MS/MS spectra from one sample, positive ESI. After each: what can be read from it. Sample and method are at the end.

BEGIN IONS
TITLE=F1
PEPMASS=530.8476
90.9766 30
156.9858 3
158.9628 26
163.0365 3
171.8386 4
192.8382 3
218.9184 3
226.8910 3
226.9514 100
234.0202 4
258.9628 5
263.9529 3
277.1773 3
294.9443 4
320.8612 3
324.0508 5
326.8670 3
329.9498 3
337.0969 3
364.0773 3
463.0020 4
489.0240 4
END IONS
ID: Likely inorganic or metal-containing ion. Estimated probability 0.80. RT 619 s.

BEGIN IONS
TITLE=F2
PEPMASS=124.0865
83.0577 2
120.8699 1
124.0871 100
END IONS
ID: Ion formula C6H10N3+; adduct and structure open. A better scan would help confirm this. RT 622 s.

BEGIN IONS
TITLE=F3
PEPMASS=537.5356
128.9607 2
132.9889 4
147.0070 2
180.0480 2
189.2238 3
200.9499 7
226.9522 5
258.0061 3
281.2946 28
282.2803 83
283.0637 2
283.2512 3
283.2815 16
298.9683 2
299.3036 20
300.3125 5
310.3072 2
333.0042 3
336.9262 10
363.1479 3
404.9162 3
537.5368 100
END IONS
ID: Likely formula C34H68N2O2 ([M+H]+, ion C34H69N2O2+). A better scan would help confirm this. Estimated probability 0.78. RT 622 s.
Possible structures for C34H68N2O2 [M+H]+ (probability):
- N-[2-(hexadecanoylamino)ethyl]hexadecanamide, CCCCCCCCCCCCCCCC(=O)NCCNC(=O)CCCCCCCCCCCCCCC: 17%
- 2-hexyl-N-[2-(2-hexyldecanoylamino)ethyl]decanamide, CCCCCCCCC(CCCCCC)C(=O)NCCNC(=O)C(CCCCCC)CCCCCCCC: 3%
- other: 80%

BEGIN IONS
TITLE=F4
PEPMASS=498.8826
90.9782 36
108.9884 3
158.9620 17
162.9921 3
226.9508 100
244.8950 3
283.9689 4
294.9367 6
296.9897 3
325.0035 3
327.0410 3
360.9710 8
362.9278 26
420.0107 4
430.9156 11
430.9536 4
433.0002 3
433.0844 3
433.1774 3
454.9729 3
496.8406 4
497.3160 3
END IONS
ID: Likely inorganic or metal-containing ion. Estimated probability 0.80. RT 624 s.

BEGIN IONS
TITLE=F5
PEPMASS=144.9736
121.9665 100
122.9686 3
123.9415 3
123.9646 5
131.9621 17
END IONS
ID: Likely inorganic or metal-containing ion. Estimated probability 0.80. RT 625 s.

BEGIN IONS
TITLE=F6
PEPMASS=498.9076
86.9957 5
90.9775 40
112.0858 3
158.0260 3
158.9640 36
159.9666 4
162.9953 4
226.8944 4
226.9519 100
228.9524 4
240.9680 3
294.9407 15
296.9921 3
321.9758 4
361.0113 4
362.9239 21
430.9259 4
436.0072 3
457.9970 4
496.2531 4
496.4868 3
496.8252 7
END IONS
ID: Likely inorganic or metal-containing ion. Estimated probability 0.80. RT 625 s.

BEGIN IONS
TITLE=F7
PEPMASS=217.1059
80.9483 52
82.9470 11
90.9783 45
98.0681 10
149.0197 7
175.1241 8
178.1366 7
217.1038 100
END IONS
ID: Likely inorganic or metal-containing ion. Estimated probability 0.80. RT 626 s.

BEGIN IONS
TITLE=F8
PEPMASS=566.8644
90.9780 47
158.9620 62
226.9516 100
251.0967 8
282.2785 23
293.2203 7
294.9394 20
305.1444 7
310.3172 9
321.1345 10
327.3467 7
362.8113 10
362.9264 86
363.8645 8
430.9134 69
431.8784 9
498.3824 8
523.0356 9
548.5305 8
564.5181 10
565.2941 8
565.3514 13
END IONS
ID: Likely inorganic or metal-containing ion. A better scan would help confirm this. Estimated probability 0.65. RT 626 s.

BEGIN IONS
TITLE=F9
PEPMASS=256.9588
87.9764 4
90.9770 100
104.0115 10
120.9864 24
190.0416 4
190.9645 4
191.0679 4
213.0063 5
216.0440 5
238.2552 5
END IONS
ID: Best ion formula, uncertain: C6H7N2NaO2PS2+. Estimated probability 0.66. RT 627 s.

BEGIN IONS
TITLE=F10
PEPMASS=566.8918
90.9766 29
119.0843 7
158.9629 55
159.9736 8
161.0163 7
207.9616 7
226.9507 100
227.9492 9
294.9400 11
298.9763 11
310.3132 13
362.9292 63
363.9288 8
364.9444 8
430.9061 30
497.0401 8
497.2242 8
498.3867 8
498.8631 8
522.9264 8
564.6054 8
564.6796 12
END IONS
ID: Likely inorganic or metal-containing ion. A better scan would help confirm this. Estimated probability 0.77. RT 629 s.

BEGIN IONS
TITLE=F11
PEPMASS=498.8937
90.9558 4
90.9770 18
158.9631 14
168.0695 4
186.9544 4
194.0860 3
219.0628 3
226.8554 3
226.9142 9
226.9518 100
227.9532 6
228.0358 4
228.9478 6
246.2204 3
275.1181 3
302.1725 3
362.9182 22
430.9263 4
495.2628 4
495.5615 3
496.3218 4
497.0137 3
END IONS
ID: Likely inorganic or metal-containing ion. Estimated probability 0.80. RT 630 s.

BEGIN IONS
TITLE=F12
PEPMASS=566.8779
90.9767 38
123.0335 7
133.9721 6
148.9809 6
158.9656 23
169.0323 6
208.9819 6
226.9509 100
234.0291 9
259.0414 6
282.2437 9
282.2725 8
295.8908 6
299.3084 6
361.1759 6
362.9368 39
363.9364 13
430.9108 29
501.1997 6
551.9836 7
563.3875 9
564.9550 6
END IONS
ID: Likely inorganic or metal-containing ion. A better scan would help confirm this. Estimated probability 0.57. RT 630 s.

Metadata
MS platform: impact
Run type: blank
Method: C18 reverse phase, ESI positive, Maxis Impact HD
Study: Malawi Legume Study
Repository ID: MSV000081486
